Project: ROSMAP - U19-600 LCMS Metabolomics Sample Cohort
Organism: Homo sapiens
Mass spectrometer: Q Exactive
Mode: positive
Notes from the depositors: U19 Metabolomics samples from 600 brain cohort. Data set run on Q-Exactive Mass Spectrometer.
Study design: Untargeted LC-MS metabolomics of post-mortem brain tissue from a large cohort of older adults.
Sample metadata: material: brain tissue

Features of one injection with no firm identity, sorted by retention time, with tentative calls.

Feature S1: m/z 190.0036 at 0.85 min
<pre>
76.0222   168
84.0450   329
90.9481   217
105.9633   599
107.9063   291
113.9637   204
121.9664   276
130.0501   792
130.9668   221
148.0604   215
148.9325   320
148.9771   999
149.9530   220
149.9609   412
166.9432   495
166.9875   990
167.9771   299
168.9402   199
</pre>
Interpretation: Reads as inorganic or metal-containing ion. Confidence 0.80.

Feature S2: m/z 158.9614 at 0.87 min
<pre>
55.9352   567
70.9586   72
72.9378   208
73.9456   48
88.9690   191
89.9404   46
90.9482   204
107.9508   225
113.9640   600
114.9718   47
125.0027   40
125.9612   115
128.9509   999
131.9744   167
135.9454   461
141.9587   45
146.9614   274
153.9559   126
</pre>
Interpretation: Reads as inorganic or metal-containing ion. Confidence 0.80.

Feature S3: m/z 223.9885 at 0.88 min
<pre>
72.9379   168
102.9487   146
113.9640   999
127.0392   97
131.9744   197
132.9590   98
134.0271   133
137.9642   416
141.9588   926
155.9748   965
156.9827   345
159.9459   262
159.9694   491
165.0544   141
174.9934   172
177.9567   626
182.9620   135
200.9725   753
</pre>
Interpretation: Reads as inorganic or metal-containing ion. Confidence 0.80.
